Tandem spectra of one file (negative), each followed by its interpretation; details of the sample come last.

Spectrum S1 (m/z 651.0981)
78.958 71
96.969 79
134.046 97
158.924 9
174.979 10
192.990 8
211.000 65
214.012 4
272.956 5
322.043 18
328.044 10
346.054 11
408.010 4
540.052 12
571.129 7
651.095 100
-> C19H25N8O14P2-; most likely C19H26N8O14P2 as [M-H]-. No structure assigned. Likely class: Pyrimidine nucleotides. It comes off at 6.1 min. CE 35.
Candidates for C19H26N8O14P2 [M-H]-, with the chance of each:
- Nc1ccn(C2OC(COP(=O)(O)OC3C(CO)OC(n4cnc5c(N)ncnc54)C3O)C(OP(=O)(O)O)C2O)c(=O)n1: 0.17
- Nc1ccn(C2OC(COP(=O)(O)OC3C(COP(=O)(O)O)OC(n4cnc5c(N)ncnc54)C3O)C(O)C2O)c(=O)n1: 0.06
- Nc1ccn(C2OC(CO)C(OP(=O)(O)OCC3OC(n4cnc5c(N)ncnc54)C(O)C3OP(=O)(O)O)C2O)c(=O)n1 (in silico): 0.05
- Nc1ccn(C2OC(COP(=O)(O)OC3C(CO)OC(n4cnc5c(N)ncnc54)C3OP(=O)(O)O)C(O)C2O)c(=O)n1: 0.04
- not listed: 0.68
Annotated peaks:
- 651.095 precursor
- 571.129 C19H24N8O11P- (HPO3 lost)
- 214.012 C5H5N5O3P-
- 211.000 C5H8O7P-
- 192.990 C5H6O6P-
- 174.979 C5H4O5P-
- 134.046 C5H4N5-
- 96.969 H2O4P-
- 78.958 O3P-

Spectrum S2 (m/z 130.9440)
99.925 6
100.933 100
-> Likely inorganic or metal-containing ion. It comes off at 6.1 min. CE 35.

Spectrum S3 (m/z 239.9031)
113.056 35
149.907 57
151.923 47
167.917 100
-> Probably not a sample metabolite as such: iron adduct ion, FeC3H4O7S-. It comes off at 6.1 min. CE 35.

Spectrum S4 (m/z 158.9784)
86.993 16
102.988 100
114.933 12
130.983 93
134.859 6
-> Probably not a sample metabolite as such: magnesium adduct ion, MgC3H3O6-. It comes off at 6.1 min. CE 35.

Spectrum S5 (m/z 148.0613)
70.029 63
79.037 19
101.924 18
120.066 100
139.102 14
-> Best ion formula, uncertain: C5H10NO4-. A better scan would help confirm this. It comes off at 6.2 min. CE 35.
Annotated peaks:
- 120.066 C4H10NO3- (CO lost)
- 70.029 C3H4NO- (C2H6O3 lost)

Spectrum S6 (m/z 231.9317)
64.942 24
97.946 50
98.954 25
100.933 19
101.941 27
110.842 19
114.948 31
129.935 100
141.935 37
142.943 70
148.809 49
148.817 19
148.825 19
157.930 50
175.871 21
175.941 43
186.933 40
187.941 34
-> Likely inorganic or metal-containing ion. It comes off at 6.2 min. CE 35.

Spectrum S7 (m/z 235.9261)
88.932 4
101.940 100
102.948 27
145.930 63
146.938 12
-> Likely inorganic or metal-containing ion. It comes off at 6.2 min. CE 35.

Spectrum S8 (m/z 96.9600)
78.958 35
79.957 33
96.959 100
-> The ion is HO4S-. May be an in-source fragment. It comes off at 6.2 min. CE 35.

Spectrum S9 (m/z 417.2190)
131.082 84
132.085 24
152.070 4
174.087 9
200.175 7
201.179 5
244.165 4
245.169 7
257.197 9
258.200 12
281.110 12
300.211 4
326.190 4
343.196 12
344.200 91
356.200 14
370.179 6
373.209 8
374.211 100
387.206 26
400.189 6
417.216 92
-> The ion is C17H30N5O7-. What was isolated is the M+1 isotope of that ion. It comes off at 6.2 min. CE 35.

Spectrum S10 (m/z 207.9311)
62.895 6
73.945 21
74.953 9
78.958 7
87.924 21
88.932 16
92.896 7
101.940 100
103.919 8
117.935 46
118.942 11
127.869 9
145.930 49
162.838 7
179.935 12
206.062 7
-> Likely inorganic or metal-containing ion. It comes off at 6.2 min. CE 35.

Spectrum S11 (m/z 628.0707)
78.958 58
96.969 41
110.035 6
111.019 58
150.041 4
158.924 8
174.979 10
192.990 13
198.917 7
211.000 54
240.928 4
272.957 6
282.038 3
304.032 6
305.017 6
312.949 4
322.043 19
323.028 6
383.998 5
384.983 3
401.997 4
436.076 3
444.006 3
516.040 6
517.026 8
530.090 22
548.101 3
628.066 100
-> C18H24N5O16P2-; most likely C18H25N5O16P2 as [M-H]-. No structure assigned. Likely class: Pyrimidine nucleotides. It comes off at 6.2 min. CE 35.
Candidates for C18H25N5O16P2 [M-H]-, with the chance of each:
- Nc1ccn(C2OC(COP(=O)(O)O)C(OP(=O)(O)OCC3OC(n4ccc(=O)[nH]c4=O)C(O)C3O)C2O)c(=O)n1: 0.27
- Nc1ccn(C2OC(COP(=O)(O)OC3C(COP(=O)(O)O)OC(n4ccc(=O)[nH]c4=O)C3O)C(O)C2O)c(=O)n1: 0.19
- not listed: 0.54
Annotated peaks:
- 628.066 precursor
- 548.101 C18H23N5O13P- (HPO3 lost)
- 530.090 C18H21N5O12P- (H3PO4 lost)
- 517.026 C17H17N3O12P2-•
- 516.040 C14H20N3O14P2-
- 322.043 C9H13N3O8P-
- 304.032 C9H11N3O7P-
- 211.000 C5H8O7P-
- 192.990 C5H6O6P-
- 174.979 C5H4O5P-
- 150.041 C5H4N5O-
- 111.019 C4H3N2O2-
- 110.035 C4H4N3O-
- 96.969 H2O4P-
- 78.958 O3P-

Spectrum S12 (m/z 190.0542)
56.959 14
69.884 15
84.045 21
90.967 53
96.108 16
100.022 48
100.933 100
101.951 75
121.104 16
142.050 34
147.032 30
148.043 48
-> The ion is C7H12NO3S-. A better scan would help confirm this. Much of the strong signal is not assigned to this ion. It comes off at 6.2 min. CE 35.

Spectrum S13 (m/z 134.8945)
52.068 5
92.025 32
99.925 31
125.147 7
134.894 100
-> Likely inorganic or metal-containing ion. A better scan would help confirm this. The spectrum may be mixed. It comes off at 6.2 min. CE 35.

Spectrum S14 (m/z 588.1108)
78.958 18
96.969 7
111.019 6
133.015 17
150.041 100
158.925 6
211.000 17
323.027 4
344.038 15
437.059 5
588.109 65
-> C19H23N7O13P-; most likely C19H24N7O13P as [M-H]-. No structure assigned. Likely class: Purine nucleotides. It comes off at 6.2 min. CE 35.
Candidates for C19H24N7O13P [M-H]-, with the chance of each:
- Nc1nc2c(ncn2C2OC(CO)C(OP(=O)(O)OCC3OC(n4ccc(=O)[nH]c4=O)C(O)C3O)C2O)c(=O)[nH]1: 0.30
- Nc1nc2c(ncn2C2OC(COP(=O)(O)OC3C(CO)OC(n4ccc(=O)[nH]c4=O)C3O)C(O)C2O)c(=O)[nH]1: 0.09
- N=c1nc(O)c2ncn(C3OC(COP(=O)(O)OC4C(O)C(CO)OC4n4ccc(O)nc4=O)C(O)C3O)c2[nH]1: 0.07
- not listed: 0.54
Annotated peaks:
- 588.109 precursor
- 211.000 C5H8O7P-
- 150.041 C5H4N5O-
- 111.019 C4H3N2O2-
- 96.969 H2O4P-
- 78.958 O3P-

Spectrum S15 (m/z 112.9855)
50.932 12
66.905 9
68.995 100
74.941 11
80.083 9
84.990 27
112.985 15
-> Best ion formula, uncertain: C2F3O2-. Likely class: Carboxylic acids and derivatives. It comes off at 6.2 min. CE 35.
Annotated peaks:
- 112.985 precursor
- 84.990 CF3O- (CO lost)
- 68.995 CF3- (CO2 lost)

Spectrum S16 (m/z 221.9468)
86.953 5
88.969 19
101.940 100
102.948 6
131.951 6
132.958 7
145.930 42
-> Likely inorganic or metal-containing ion. It comes off at 6.2 min. CE 35.

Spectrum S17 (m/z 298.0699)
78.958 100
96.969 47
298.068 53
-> [M-H]- of C9H18NO8P; best candidate, uncertain: O=C(O)C1CCCN1CC(O)C(O)COP(=O)(O)O. Likely class: Carboxylic acids and derivatives. It comes off at 6.2 min. CE 35.
Candidates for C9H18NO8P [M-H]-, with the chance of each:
- O=C(O)C1CCCN1CC(O)C(O)COP(=O)(O)O: 0.60
- Phosphopantothenic acid, CC(C)(COP(=O)(O)O)C(O)C(=O)NCCC(=O)O: 0.03
- not listed: 0.37
Annotated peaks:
- 298.068 precursor
- 96.969 H2O4P-
- 78.958 O3P-

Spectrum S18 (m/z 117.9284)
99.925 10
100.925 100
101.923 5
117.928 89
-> Likely inorganic or metal-containing ion. A better scan would help confirm this. It comes off at 6.2 min. CE 35.

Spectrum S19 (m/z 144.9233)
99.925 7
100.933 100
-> Likely inorganic or metal-containing ion. It comes off at 6.2 min. CE 35.

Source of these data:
Organism: Homo sapiens
MS platform: Thermo Fusion Tribrid Orbitrap
Study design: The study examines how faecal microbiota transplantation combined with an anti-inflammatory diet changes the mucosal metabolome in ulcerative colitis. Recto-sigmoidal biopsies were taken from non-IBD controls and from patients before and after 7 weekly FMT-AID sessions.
Clinical group: ulcerative colitis
Material: colon biopsy
Treatment: before FMT-AID
Sample metadata: factor: Pre-FMT; sample source: Biopsy
Study: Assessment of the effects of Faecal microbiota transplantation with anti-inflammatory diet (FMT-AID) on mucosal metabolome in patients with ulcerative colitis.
